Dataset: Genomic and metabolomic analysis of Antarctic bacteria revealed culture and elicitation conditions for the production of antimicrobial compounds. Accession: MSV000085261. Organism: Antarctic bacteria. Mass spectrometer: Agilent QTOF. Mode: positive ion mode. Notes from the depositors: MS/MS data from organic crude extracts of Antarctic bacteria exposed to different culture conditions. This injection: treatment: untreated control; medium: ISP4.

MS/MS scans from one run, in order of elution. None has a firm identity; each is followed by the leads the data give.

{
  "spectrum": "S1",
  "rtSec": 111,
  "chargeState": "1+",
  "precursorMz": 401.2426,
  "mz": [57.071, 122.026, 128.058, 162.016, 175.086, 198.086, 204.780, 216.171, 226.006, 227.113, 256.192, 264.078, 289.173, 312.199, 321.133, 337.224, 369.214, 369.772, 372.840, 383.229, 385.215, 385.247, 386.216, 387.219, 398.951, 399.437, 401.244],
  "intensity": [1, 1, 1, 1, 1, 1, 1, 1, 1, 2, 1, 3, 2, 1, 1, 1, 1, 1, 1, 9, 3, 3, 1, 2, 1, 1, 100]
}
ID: Precursor loses CH4O to 369.214. Ranked ion formulas (unconfirmed): C23H33N2O4+, score 0.69. The first would be C23H32N2O4 as [M+H]+. Under C23H33N2O4+: assigned ions: 385.215 C22H29N2O4+, 383.229 C23H31N2O3+, 369.214 C22H29N2O3+, 337.224 C22H29N2O+, 256.192 C14H26NO3+, 175.086 C10H11N2O+, 57.071 C4H9+.

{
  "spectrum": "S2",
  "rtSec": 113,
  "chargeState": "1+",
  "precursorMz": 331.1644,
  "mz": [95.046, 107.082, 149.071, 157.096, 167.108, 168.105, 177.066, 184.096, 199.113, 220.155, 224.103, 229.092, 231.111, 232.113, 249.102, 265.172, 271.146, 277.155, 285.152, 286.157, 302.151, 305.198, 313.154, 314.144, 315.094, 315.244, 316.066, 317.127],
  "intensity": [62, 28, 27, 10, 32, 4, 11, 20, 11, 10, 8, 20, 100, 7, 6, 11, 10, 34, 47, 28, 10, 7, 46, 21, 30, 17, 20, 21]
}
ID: Precursor loses H2O to 313.154. Ranked ion formulas (unconfirmed): C15H27N2O4S+, score 0.13.

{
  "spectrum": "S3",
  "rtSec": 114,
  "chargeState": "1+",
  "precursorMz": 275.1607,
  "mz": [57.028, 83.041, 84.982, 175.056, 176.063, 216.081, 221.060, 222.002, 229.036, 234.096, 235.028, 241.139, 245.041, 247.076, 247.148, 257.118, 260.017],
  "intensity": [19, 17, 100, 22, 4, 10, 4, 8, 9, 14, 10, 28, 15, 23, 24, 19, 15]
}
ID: Best ion formula, uncertain: C15H24NaO3+. Another ion of the same compound would help confirm this. Much of the strong signal is not assigned to this ion.

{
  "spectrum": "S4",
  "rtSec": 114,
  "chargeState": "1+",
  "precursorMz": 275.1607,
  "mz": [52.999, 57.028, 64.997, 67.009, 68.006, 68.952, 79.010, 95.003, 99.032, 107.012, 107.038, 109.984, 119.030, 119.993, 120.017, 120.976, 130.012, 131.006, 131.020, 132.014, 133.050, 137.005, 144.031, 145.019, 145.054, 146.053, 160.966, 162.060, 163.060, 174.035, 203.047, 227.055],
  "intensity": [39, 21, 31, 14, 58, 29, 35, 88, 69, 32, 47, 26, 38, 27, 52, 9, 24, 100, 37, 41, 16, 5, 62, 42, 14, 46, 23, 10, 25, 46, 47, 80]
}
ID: Best ion formula, uncertain: C15H24NaO3+. Another ion of the same compound would help confirm this. Much of the strong signal is not assigned to this ion.

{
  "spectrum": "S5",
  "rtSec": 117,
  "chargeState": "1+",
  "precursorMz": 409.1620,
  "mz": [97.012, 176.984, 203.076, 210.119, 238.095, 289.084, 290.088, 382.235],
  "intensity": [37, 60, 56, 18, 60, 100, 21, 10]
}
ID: Best ion formula, uncertain: C22H26NaO6+. This scan alone may not settle the call. (p = 0.72).
Fragment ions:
  97.012 = CH5O5+

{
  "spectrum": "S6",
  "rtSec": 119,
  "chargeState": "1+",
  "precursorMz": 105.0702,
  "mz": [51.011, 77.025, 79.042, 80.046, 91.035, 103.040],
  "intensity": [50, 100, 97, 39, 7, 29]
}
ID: Best ion formula, uncertain: C8H9+. This scan alone may not settle the call.

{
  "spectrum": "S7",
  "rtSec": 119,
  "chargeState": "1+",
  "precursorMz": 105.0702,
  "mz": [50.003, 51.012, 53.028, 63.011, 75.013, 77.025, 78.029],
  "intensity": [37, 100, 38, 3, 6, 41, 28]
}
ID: Best ion formula, uncertain: C8H9+. Much of the strong signal is not assigned to this ion.

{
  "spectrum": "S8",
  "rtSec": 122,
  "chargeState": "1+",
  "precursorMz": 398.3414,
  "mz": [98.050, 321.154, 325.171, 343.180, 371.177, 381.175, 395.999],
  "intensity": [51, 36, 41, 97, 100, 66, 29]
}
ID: Ion formula C27H44NO+; adduct and structure open. This scan alone may not settle the call.

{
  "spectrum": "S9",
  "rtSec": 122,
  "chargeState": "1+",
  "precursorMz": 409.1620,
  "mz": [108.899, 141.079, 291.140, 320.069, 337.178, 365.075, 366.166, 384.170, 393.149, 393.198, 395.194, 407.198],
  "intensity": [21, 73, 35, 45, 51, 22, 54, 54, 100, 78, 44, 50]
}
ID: Best ion formula, uncertain: C22H26NaO6+. This scan alone may not settle the call.

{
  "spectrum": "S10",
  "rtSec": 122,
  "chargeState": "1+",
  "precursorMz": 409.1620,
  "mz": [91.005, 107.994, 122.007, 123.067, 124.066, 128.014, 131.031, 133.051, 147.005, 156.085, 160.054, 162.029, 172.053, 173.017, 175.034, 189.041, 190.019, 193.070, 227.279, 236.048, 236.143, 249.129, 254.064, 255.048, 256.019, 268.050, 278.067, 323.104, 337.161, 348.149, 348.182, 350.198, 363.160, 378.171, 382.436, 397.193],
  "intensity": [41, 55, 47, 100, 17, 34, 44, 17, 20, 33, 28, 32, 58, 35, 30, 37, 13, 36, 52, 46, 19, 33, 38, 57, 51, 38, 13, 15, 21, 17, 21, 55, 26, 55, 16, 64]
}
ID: Best ion formula, uncertain: C22H26NaO6+. This scan alone may not settle the call. Much of the strong signal is not assigned to this ion.

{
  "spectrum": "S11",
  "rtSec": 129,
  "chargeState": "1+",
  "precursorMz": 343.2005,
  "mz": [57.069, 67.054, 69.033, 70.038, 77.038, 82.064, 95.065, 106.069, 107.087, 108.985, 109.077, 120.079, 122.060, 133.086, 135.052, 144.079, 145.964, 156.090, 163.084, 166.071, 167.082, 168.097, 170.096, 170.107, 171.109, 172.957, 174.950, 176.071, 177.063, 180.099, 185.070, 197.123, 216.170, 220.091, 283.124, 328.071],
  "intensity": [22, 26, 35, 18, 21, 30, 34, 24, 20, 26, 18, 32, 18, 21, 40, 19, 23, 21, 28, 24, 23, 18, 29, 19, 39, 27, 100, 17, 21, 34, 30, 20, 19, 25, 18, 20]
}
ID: Fragments with one fitting formula: 170.096 C12H12N+, 109.077 C6H9N2+, 107.087 C8H11+, 57.069 C4H9+.

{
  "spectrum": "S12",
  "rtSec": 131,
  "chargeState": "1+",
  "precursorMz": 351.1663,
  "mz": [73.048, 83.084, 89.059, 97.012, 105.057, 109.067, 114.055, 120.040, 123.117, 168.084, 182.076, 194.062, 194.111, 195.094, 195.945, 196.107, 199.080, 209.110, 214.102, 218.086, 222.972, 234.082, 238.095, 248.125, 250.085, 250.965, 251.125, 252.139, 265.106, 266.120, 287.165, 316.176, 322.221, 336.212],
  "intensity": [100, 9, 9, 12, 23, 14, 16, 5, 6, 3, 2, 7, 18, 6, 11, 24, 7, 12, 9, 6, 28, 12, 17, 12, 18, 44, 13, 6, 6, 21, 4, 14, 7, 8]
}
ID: Fragments with one fitting formula: 123.117 C9H15+, 114.055 C5H8NO2+, 89.059 C4H9O2+, 83.084 C6H11+.

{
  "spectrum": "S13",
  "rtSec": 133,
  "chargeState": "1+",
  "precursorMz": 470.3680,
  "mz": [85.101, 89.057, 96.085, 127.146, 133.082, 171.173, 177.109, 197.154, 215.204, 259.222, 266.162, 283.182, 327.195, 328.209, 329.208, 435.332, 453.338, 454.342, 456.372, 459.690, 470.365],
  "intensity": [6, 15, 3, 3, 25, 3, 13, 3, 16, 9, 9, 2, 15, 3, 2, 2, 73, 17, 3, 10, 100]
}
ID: Best ion formula, uncertain: C23H52NO8+. This scan alone may not settle the call.

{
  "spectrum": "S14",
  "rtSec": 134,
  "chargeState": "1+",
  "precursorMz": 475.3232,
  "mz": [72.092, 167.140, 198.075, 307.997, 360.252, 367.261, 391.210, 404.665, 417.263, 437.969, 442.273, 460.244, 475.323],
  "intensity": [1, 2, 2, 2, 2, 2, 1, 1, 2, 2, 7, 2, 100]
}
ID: Ion formula C23H48NaO8+; adduct and structure open. Another ion of the same compound would help confirm this.

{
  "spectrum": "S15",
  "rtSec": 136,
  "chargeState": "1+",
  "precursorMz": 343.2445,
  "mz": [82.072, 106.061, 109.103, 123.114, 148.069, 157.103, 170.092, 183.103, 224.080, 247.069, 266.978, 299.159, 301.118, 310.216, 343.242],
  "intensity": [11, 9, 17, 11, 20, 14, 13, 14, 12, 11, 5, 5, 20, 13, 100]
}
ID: Ion formula C17H36NaO5+; adduct and structure open. Another ion of the same compound would help confirm this.
